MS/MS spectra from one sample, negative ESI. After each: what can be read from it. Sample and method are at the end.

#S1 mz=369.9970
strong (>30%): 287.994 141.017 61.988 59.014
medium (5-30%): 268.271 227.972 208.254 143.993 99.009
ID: Probably not a sample metabolite as such: magnesium adduct ion, MgC16H9NO6Cl-. The spectrum may be mixed. tR 26.0 min. CE 30.

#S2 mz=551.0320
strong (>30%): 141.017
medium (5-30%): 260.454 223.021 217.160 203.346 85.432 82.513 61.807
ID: Probably not a sample metabolite as such: salt cluster ion, C14H21O14Na6-. This scan alone may not settle the call. tR 26.0 min. CE 30.

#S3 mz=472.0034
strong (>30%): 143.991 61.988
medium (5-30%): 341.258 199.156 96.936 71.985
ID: Candidate ion formulas, none certain: C13H14NO16S- (56% of fragment height). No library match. tR 26.0 min. CE 30.

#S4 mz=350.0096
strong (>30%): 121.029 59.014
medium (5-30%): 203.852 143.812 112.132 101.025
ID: Formula: undetermined. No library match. tR 26.0 min. CE 30.

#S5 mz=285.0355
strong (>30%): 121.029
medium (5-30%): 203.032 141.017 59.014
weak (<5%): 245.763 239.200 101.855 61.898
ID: Candidate ion formulas, none certain: C10H9N2O8- (46% of fragment height). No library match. The spectrum may be mixed. tR 26.1 min. CE 30.

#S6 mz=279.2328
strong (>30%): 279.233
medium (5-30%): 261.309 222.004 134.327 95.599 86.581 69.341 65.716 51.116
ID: The ion is C18H31O2-. This scan alone may not settle the call. tR 26.0 min. CE 30.

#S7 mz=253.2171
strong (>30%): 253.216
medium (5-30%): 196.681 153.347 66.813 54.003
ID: The ion is C16H29O2-. This scan alone may not settle the call. tR 26.1 min. CE 30.

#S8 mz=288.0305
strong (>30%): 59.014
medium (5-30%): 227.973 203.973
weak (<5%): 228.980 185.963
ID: Candidate ion formulas, none certain: C7H15NO7PS- (87% of fragment height). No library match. The spectrum may be mixed. tR 26.0 min. CE 30.

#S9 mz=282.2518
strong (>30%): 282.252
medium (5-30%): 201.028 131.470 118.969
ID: Ion formula probably C18H33O2-. The selected precursor is its M+1 isotope peak. tR 26.0 min. CE 30.

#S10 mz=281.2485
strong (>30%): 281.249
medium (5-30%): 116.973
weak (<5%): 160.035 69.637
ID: Ion formula probably C18H33O2-. This scan alone may not settle the call. tR 26.0 min. CE 30.

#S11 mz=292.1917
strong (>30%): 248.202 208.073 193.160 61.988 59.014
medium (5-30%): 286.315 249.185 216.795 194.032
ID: Ion formula probably C17H26NO3-. This ion alone may not settle the call. The spectrum may be mixed. tR 26.0 min. CE 30.
Annotated peaks: 249.185 = C16H25O2- (HNCO lost); 248.202 = C16H26NO- (CO2 lost); 193.160 = C13H21O- (C4H5NO2 lost); 59.014 = C2H3O2-

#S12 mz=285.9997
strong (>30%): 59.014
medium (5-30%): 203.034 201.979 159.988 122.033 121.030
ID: Candidate ion formulas, none certain: C6H10ClN3O6P- (88% of fragment height); C5H10N3O7P2- (88% of fragment height); C7H10Cl2N3O5- (76% of fragment height). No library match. tR 26.1 min. CE 30.

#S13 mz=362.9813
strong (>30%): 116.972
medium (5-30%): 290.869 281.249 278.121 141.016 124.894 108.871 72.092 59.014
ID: Probably not a sample metabolite as such: salt cluster ion, C8H12O8ClNa4-. tR 26.0 min. CE 30.

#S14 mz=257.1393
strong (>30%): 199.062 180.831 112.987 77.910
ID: Ion formula probably C13H21O5-. This scan alone may not settle the call. The spectrum may be mixed. tR 26.1 min. CE 30.

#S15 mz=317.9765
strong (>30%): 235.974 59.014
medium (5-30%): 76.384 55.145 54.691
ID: Probably not a sample metabolite as such: salt cluster ion, C6H11NO8PNaK-. tR 26.0 min. CE 30.

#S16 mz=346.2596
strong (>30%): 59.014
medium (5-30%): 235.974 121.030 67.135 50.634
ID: The ion is C18H36NO5-. tR 26.0 min. CE 30.
Annotated peaks: 121.030 = C7H5O2-; 59.014 = C2H3O2-
Structure candidates for C16H33NO3 [M+CH3COO]-, most likely first: 28% Lauryl diethanolamide, CCCCCCCCCCCC(=O)N(CCO)CCO; 4% N-[2-(2-hydroxyethoxy)ethyl]dodecanamide, CCCCCCCCCCCC(=O)NCCOCCO; 68% none of these

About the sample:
Organism or sample type: Caenorhabditis elegans
Mass spectrometer: Thermo Orbitrap ID-X Tribrid
Method: negative mode lipidomics, C18
Genotype: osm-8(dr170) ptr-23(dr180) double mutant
Material: whole worms (day 1 adults)
Medium: NGM plates with OP50, 51 mM NaCl
Time: day 1 adult
Sample: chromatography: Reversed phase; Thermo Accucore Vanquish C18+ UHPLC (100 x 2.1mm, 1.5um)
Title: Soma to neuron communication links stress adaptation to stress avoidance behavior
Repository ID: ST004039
